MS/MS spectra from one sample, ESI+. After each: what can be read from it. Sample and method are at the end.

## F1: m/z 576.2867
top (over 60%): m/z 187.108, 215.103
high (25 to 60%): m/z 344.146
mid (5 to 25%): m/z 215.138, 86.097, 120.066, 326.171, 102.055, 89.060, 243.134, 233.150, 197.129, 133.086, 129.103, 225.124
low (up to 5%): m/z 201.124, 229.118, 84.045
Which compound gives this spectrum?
C24H42N5O11+; most likely C24H41N5O11 as [M+H]+. No structure assigned. Confidence 0.85. tR 542 s.
Peaks: m/z 344.146 C14H22N3O7+; m/z 326.171 C15H24N3O5+; m/z 243.134 C11H19N2O4+; m/z 233.150 C10H21N2O4+; m/z 225.124 C11H17N2O3+; m/z 215.103 C9H15N2O4+; m/z 201.124 C9H17N2O3+; m/z 197.129 C10H17N2O2+; m/z 187.108 C8H15N2O3+; m/z 133.086 C6H13O3+; m/z 129.103 C6H13N2O+; m/z 120.066 C4H10NO3+; m/z 102.055 C4H8NO2+; m/z 89.060 C4H9O2+; m/z 86.097 C5H12N+
Structure candidates for C24H41N5O11 [M+H]+, most likely first: 0.11 CC(C)CC(NC(=O)C(CCC(=O)O)NC(=O)C(NC(=O)C(N)CC(=O)O)C(C)C)C(=O)NC(C(=O)O)C(C)O (in silico); 0.89 something else

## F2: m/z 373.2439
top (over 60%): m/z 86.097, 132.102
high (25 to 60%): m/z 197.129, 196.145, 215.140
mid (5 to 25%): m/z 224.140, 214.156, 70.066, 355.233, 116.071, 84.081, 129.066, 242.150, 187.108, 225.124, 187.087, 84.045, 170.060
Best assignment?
[M+H]+ of C17H32N4O5; a weak lead is Gln-Leu-Ile, CCC(C)C(NC(=O)C(CC(C)C)NC(=O)C(N)CCC(N)=O)C(=O)O or something close to it. Confidence 0.52. tR 543 s.
Peaks: m/z 242.150 C11H20N3O3+; m/z 225.124 C11H17N2O3+; m/z 224.140 C11H18N3O2+; m/z 215.140 C10H19N2O3+; m/z 214.156 C10H20N3O2+; m/z 197.129 C10H17N2O2+; m/z 196.145 C10H18N3O+; m/z 187.108 C8H15N2O3+; m/z 187.087 C11H11N2O+; m/z 170.060 C11H8NO+; m/z 132.102 C6H14NO2+; m/z 129.066 C5H9N2O2+; m/z 116.071 C5H10NO2+; m/z 86.097 C5H12N+; m/z 84.081 C5H10N+; m/z 84.045 C4H6NO+; m/z 70.066 C4H8N+
Structure candidates for C17H32N4O5 [M+H]+, most likely first: 0.08 Gln-Ile-Leu, CCC(C)C(NC(=O)C(N)CCC(N)=O)C(=O)NC(CC(C)C)C(=O)O; 0.05 Gln-Leu-Ile, CCC(C)C(NC(=O)C(CC(C)C)NC(=O)C(N)CCC(N)=O)C(=O)O; 0.05 Gln-Leu-Leu, CC(C)CC(NC(=O)C(CC(C)C)NC(=O)C(N)CCC(N)=O)C(=O)O; 0.82 something else

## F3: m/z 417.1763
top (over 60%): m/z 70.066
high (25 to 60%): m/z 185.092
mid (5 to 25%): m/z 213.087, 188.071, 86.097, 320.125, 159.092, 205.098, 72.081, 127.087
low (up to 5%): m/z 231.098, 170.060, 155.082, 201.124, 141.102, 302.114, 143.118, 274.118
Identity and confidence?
Likely O=C(O)CC(NC(=O)C1CCCN1)C(=O)NC(Cc1c[nH]c2ccccc12)C(=O)O or a close isomer (C20H24N4O6, [M+H]+). Class: Carboxylic acids and derivatives. Confidence 0.72. tR 543 s.
Peaks: m/z 320.125 C15H18N3O5+; m/z 231.098 C9H15N2O5+; m/z 213.087 C9H13N2O4+; m/z 205.098 C11H13N2O2+; m/z 188.071 C11H10NO2+; m/z 185.092 C8H13N2O3+; m/z 170.060 C11H8NO+; m/z 159.092 C10H11N2+; m/z 127.087 C6H11N2O+; m/z 86.097 C5H12N+; m/z 72.081 C4H10N+; m/z 70.066 C4H8N+
Structure candidates for C20H24N4O6 [M+H]+, most likely first: 0.72 O=C(O)CC(NC(=O)C1CCCN1)C(=O)NC(Cc1c[nH]c2ccccc12)C(=O)O; 0.28 something else

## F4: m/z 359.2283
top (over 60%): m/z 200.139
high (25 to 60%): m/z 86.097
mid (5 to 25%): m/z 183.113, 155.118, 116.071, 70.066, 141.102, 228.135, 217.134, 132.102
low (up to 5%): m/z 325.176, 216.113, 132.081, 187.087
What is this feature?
[M+H]+ of C16H30N4O5; a weak lead is Asn-Leu-Ile, CCC(C)C(NC(=O)C(CC(C)C)NC(=O)C(N)CC(N)=O)C(=O)O or something close to it. Class: Polypeptides. Confidence 0.52. tR 543 s.
Peaks: m/z 228.135 C10H18N3O3+; m/z 217.134 C13H17N2O+; m/z 200.139 C9H18N3O2+; m/z 183.113 C9H15N2O2+; m/z 155.118 C8H15N2O+; m/z 141.102 C7H13N2O+; m/z 132.102 C6H14NO2+; m/z 116.071 C5H10NO2+; m/z 86.097 C5H12N+; m/z 70.066 C4H8N+

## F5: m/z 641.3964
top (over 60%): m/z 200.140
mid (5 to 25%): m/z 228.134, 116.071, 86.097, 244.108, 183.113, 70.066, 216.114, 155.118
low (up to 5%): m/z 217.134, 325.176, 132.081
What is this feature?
Fragments with one fitting formula: 116.071 C5H10NO2+, 86.097 C5H12N+, 70.066 C4H8N+. tR 543 s.

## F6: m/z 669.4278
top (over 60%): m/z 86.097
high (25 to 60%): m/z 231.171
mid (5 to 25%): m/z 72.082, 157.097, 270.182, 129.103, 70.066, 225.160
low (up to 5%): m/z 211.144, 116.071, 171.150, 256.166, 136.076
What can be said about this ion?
Fragments with one fitting formula: 86.097 C5H12N+, 72.082 C4H10N+, 70.066 C4H8N+. tR 543 s.

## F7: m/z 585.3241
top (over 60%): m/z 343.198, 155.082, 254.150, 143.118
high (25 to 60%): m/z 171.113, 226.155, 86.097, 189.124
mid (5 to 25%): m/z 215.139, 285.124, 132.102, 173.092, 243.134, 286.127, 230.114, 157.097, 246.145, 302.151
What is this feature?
C26H45N6O9+; most likely C26H44N6O9 as [M+H]+. No structure assigned. This scan alone may not settle the call. Confidence 0.86. tR 544 s.
Peaks: m/z 302.151 C16H20N3O3+; m/z 286.127 C8H20N3O8+; m/z 285.124 C16H17N2O3+; m/z 230.114 C9H16N3O4+; m/z 215.139 C10H19N2O3+; m/z 189.124 C8H17N2O3+; m/z 173.092 C7H13N2O3+; m/z 171.113 C8H15N2O2+; m/z 157.097 C7H13N2O2+; m/z 155.082 C7H11N2O2+; m/z 143.118 C7H15N2O+; m/z 132.102 C6H14NO2+; m/z 86.097 C5H12N+

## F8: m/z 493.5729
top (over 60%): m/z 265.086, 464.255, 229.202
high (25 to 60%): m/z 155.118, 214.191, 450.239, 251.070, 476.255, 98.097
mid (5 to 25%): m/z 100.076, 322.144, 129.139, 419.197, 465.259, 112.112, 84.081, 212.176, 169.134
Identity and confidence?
Fragments with one fitting formula: 129.139 C7H17N2+, 112.112 C7H14N+, 100.076 C5H10NO+, 98.097 C6H12N+, 84.081 C5H10N+. tR 544 s.

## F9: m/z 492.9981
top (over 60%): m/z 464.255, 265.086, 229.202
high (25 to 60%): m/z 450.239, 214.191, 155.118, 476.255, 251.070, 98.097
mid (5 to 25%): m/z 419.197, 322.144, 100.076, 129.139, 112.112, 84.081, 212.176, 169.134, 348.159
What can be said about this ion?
Fragments with one fitting formula: 129.139 C7H17N2+, 112.112 C7H14N+, 98.097 C6H12N+, 84.081 C5H10N+. tR 544 s.

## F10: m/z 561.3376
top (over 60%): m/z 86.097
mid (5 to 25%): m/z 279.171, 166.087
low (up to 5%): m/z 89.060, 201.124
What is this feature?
Fragments with one fitting formula: 86.097 C5H12N+. Candidate ion formulas, none certain: C27H49N2O10+, score 0.14. tR 544 s.

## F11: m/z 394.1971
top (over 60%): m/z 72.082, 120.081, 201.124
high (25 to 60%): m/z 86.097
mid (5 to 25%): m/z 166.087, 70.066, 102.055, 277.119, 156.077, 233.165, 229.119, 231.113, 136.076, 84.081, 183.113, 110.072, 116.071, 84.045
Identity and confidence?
[M+H]+ of C19H27N3O6; a weak lead is Val-Glu-Phe, CC(C)C(N)C(=O)NC(CCC(=O)O)C(=O)NC(Cc1ccccc1)C(=O)O or something close to it. Class: Carboxylic acids and derivatives. Confidence 0.69. tR 544 s.
Peaks: m/z 277.119 C14H17N2O4+; m/z 233.165 C14H21N2O+; m/z 231.113 C13H15N2O2+; m/z 229.119 C10H17N2O4+; m/z 201.124 C9H17N2O3+; m/z 183.113 C9H15N2O2+; m/z 166.087 C9H12NO2+; m/z 156.077 C6H10N3O2+; m/z 136.076 C8H10NO+; m/z 120.081 C8H10N+; m/z 116.071 C5H10NO2+; m/z 110.072 C5H8N3+; m/z 102.055 C4H8NO2+; m/z 86.097 C5H12N+; m/z 84.081 C5H10N+; m/z 84.045 C4H6NO+; m/z 72.082 C4H10N+; m/z 70.066 C4H8N+
Structure candidates for C19H27N3O6 [M+H]+, most likely first: 0.69 Val-Glu-Phe, CC(C)C(N)C(=O)NC(CCC(=O)O)C(=O)NC(Cc1ccccc1)C(=O)O; 0.31 something else

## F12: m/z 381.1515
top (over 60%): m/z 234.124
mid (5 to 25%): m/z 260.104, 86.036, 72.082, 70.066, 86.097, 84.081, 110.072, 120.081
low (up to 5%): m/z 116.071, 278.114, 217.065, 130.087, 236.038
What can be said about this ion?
Fragments with one fitting formula: 120.081 C8H10N+, 110.072 C5H8N3+, 86.097 C5H12N+, 84.081 C5H10N+, 72.082 C4H10N+, 70.066 C4H8N+. tR 544 s.

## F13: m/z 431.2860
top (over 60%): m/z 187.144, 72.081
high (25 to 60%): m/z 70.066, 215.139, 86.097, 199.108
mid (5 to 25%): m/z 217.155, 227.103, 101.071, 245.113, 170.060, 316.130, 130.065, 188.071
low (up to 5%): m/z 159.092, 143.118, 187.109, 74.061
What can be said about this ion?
Best ion formula, uncertain: C20H39N4O6+. Confidence 0.56. tR 544 s.
Peaks: m/z 245.113 C10H17N2O5+; m/z 227.103 C10H15N2O4+; m/z 217.155 C10H21N2O3+; m/z 215.139 C10H19N2O3+; m/z 199.108 C9H15N2O3+; m/z 188.071 C11H10NO2+; m/z 187.144 C9H19N2O2+; m/z 187.109 C8H15N2O3+; m/z 170.060 C11H8NO+; m/z 159.092 C10H11N2+; m/z 143.118 C7H15N2O+; m/z 130.065 C9H8N+; m/z 101.071 C4H9N2O+; m/z 86.097 C5H12N+; m/z 72.081 C4H10N+; m/z 70.066 C4H8N+

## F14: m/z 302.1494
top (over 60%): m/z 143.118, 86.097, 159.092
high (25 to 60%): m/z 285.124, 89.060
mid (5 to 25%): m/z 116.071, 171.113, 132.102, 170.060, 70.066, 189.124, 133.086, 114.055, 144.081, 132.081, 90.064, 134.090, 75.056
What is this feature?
Likely trp-pro, NC(Cc1c[nH]c2ccccc12)C(=O)N1CCCC1C(=O)O or a close isomer (C16H19N3O3, [M+H]+). Class: Carboxylic acids and derivatives. Confidence 0.77. tR 545 s.
Peaks: m/z 285.124 C16H17N2O3+; m/z 171.113 C8H15N2O2+; m/z 170.060 C11H8NO+; m/z 159.092 C10H11N2+; m/z 144.081 C10H10N+; m/z 143.118 C7H15N2O+; m/z 132.102 C6H14NO2+; m/z 132.081 C9H10N+; m/z 116.071 C5H10NO2+; m/z 114.055 C5H8NO2+; m/z 86.097 C5H12N+; m/z 75.056 C2H7N2O+; m/z 70.066 C4H8N+
Structure candidates for C16H19N3O3 [M+H]+, most likely first: 0.77 trp-pro, NC(Cc1c[nH]c2ccccc12)C(=O)N1CCCC1C(=O)O; 0.23 something else

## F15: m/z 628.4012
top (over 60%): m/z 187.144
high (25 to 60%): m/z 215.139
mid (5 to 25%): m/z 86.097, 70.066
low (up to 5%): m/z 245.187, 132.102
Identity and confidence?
Fragments with one fitting formula: 86.097 C5H12N+, 70.066 C4H8N+. tR 545 s.

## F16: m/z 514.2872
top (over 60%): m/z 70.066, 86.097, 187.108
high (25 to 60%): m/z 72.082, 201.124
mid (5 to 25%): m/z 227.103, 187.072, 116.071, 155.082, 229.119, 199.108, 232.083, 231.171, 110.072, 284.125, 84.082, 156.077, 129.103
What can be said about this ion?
Best ion formula, uncertain: C23H40N5O8+. Confidence 0.69. tR 545 s.
Peaks: m/z 284.125 C12H18N3O5+; m/z 231.171 C11H23N2O3+; m/z 229.119 C10H17N2O4+; m/z 227.103 C10H15N2O4+; m/z 201.124 C9H17N2O3+; m/z 199.108 C9H15N2O3+; m/z 187.108 C8H15N2O3+; m/z 187.072 C7H11N2O4+; m/z 156.077 C6H10N3O2+; m/z 155.082 C7H11N2O2+; m/z 129.103 C6H13N2O+; m/z 116.071 C5H10NO2+; m/z 110.072 C5H8N3+; m/z 86.097 C5H12N+; m/z 84.082 C5H10N+; m/z 72.082 C4H10N+; m/z 70.066 C4H8N+

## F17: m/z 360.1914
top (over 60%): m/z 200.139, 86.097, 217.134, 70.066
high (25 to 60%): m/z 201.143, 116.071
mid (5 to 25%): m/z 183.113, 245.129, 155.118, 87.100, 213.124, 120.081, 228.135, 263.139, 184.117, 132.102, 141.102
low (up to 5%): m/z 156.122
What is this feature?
[M+H]+ of C19H25N3O4; a weak lead is Phe-Pro-Pro, NC(Cc1ccccc1)C(=O)N1CCCC1C(=O)N1CCCC1C(=O)O or something close to it. Class: Polypeptides. This scan alone may not settle the call. Confidence 0.69. tR 545 s.
Peaks: m/z 263.139 C14H19N2O3+; m/z 245.129 C14H17N2O2+; m/z 228.135 C10H18N3O3+; m/z 217.134 C13H17N2O+; m/z 213.124 C10H17N2O3+; m/z 200.139 C9H18N3O2+; m/z 183.113 C9H15N2O2+; m/z 155.118 C8H15N2O+; m/z 141.102 C7H13N2O+; m/z 132.102 C6H14NO2+; m/z 120.081 C8H10N+; m/z 116.071 C5H10NO2+; m/z 86.097 C5H12N+; m/z 70.066 C4H8N+
Structure candidates for C19H25N3O4 [M+H]+, most likely first: 0.69 Phe-Pro-Pro, NC(Cc1ccccc1)C(=O)N1CCCC1C(=O)N1CCCC1C(=O)O; 0.31 something else

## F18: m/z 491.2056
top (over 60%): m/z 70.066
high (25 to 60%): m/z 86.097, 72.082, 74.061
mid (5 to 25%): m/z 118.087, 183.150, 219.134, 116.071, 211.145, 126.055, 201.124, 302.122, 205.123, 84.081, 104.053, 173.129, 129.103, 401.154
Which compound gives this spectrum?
Fragments with one fitting formula: 118.087 C5H12NO2+, 116.071 C5H10NO2+, 86.097 C5H12N+, 84.081 C5H10N+, 74.061 C3H8NO+, 72.082 C4H10N+, 70.066 C4H8N+. tR 545 s.

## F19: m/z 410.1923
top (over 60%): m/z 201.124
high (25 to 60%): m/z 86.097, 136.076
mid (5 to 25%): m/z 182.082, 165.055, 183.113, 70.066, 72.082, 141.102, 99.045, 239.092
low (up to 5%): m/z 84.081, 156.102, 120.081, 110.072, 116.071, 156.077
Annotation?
[M+H]+ of C19H27N3O7; a weak lead is Asp-Ile-Tyr, CCC(C)C(NC(=O)C(N)CC(=O)O)C(=O)NC(Cc1ccc(O)cc1)C(=O)O or something close to it. Class: Polypeptides. Confidence 0.52. tR 546 s.
Peaks: m/z 239.092 C12H15O5+; m/z 201.124 C9H17N2O3+; m/z 183.113 C9H15N2O2+; m/z 182.082 C9H12NO3+; m/z 165.055 C9H9O3+; m/z 156.102 C8H14NO2+; m/z 141.102 C7H13N2O+; m/z 136.076 C8H10NO+; m/z 120.081 C8H10N+; m/z 99.045 C5H7O2+; m/z 86.097 C5H12N+; m/z 84.081 C5H10N+; m/z 72.082 C4H10N+; m/z 70.066 C4H8N+
Structure candidates for C19H27N3O7 [M+H]+, most likely first: 0.32 Asp-Ile-Tyr, CCC(C)C(NC(=O)C(N)CC(=O)O)C(=O)NC(Cc1ccc(O)cc1)C(=O)O; 0.08 Asp-Leu-Tyr, CC(C)CC(NC(=O)C(N)CC(=O)O)C(=O)NC(Cc1ccc(O)cc1)C(=O)O; 0.60 something else

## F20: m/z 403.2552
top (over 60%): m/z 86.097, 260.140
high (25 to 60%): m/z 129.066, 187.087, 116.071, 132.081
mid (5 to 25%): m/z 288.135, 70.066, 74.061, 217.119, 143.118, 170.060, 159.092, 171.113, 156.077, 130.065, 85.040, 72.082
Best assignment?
C18H35N4O6+; most likely C18H34N4O6 as [M+H]+. No structure assigned. This scan alone may not settle the call. Confidence 0.82. tR 546 s.
Peaks: m/z 217.119 C9H17N2O4+; m/z 187.087 C11H11N2O+; m/z 171.113 C8H15N2O2+; m/z 170.060 C11H8NO+; m/z 159.092 C10H11N2+; m/z 156.077 C6H10N3O2+; m/z 143.118 C7H15N2O+; m/z 132.081 C9H10N+; m/z 130.065 C9H8N+; m/z 129.066 C5H9N2O2+; m/z 116.071 C5H10NO2+; m/z 86.097 C5H12N+; m/z 85.040 C3H5N2O+; m/z 74.061 C3H8NO+; m/z 72.082 C4H10N+; m/z 70.066 C4H8N+

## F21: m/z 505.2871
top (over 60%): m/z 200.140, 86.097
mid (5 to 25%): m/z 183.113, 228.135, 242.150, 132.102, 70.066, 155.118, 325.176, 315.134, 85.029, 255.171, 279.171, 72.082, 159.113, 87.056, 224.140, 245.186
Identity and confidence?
Fragments with one fitting formula: 87.056 C3H7N2O+, 86.097 C5H12N+, 85.029 C4H5O2+, 72.082 C4H10N+, 70.066 C4H8N+. Candidate ion formulas, none certain: C22H41N4O9+, score 0.11. tR 546 s.

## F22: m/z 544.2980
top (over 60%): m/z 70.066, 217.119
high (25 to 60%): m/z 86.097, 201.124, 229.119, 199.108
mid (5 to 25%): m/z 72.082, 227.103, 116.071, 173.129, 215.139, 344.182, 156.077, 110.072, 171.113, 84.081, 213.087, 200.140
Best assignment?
Best ion formula, uncertain: C24H42N5O9+. Confidence 0.78. tR 547 s.
Peaks: m/z 344.182 C15H26N3O6+; m/z 229.119 C10H17N2O4+; m/z 227.103 C10H15N2O4+; m/z 217.119 C9H17N2O4+; m/z 215.139 C10H19N2O3+; m/z 213.087 C9H13N2O4+; m/z 201.124 C9H17N2O3+; m/z 200.140 C9H18N3O2+; m/z 199.108 C9H15N2O3+; m/z 173.129 C8H17N2O2+; m/z 171.113 C8H15N2O2+; m/z 156.077 C6H10N3O2+; m/z 116.071 C5H10NO2+; m/z 110.072 C5H8N3+; m/z 86.097 C5H12N+; m/z 84.081 C5H10N+; m/z 72.082 C4H10N+; m/z 70.066 C4H8N+

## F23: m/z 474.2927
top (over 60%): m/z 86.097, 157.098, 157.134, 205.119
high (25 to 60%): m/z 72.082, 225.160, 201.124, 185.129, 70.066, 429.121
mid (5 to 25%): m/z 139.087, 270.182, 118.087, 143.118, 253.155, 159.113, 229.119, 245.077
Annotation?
C21H40N5O7+; most likely C21H39N5O7 as [M+H]+. No structure assigned. Confidence 0.82. tR 547 s.
Peaks: m/z 270.182 C13H24N3O3+; m/z 253.155 C13H21N2O3+; m/z 245.077 C9H13N2O6+; m/z 229.119 C10H17N2O4+; m/z 225.160 C12H21N2O2+; m/z 205.119 C8H17N2O4+; m/z 201.124 C9H17N2O3+; m/z 185.129 C9H17N2O2+; m/z 159.113 C7H15N2O2+; m/z 157.134 C8H17N2O+; m/z 157.098 C7H13N2O2+; m/z 143.118 C7H15N2O+; m/z 139.087 C7H11N2O+; m/z 118.087 C5H12NO2+; m/z 86.097 C5H12N+; m/z 72.082 C4H10N+; m/z 70.066 C4H8N+

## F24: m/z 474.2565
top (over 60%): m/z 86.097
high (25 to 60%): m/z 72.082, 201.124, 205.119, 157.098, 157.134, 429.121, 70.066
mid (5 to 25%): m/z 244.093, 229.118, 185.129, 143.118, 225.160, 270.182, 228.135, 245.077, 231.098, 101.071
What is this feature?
C20H36N5O8+; most likely C20H35N5O8 as [M+H]+. No structure assigned. This scan alone may not settle the call. Confidence 0.72. tR 548 s.
Peaks: m/z 270.182 C13H24N3O3+; m/z 244.093 C9H14N3O5+; m/z 231.098 C9H15N2O5+; m/z 228.135 C10H18N3O3+; m/z 225.160 C12H21N2O2+; m/z 205.119 C8H17N2O4+; m/z 201.124 C9H17N2O3+; m/z 185.129 C9H17N2O2+; m/z 157.134 C8H17N2O+; m/z 157.098 C7H13N2O2+; m/z 143.118 C7H15N2O+; m/z 101.071 C4H9N2O+; m/z 86.097 C5H12N+; m/z 72.082 C4H10N+; m/z 70.066 C4H8N+

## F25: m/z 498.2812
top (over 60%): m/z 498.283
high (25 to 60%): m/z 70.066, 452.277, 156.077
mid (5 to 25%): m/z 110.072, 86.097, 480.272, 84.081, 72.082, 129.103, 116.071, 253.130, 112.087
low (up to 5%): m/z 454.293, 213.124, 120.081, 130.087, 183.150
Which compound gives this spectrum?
Losses from the precursor: H2O to 480.272, CO2 to 454.293, CH2O2 to 452.277. Candidate ion formulas, none certain: C24H40N3O8+, score 0.68. Top candidate: [M+H]+ of C24H39N3O8. Under C24H40N3O8+: fragments: 480.272 C24H38N3O7+, 454.293 C23H40N3O6+, 452.277 C23H38N3O6+, 253.130 C10H21O7+, 213.124 C10H17N2O3+, 183.150 C10H19N2O+, 156.077 C6H10N3O2+, 130.087 C6H12NO2+, 129.103 C6H13N2O+, 120.081 C8H10N+, 116.071 C5H10NO2+, 112.087 C5H10N3+, 110.072 C5H8N3+, 86.097 C5H12N+, 84.081 C5H10N+, 72.082 C4H10N+, 70.066 C4H8N+. tR 548 s.

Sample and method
Organism or sample type: Mus musculus
Instrument: Q-Exactive
Study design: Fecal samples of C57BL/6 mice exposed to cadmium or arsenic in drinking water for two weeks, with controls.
Method: nanoLC Q-Exactive positive DDA
Strain: C57BL/6
Time: 2 weeks exposure
Medium: drinking water
Material: feces
Data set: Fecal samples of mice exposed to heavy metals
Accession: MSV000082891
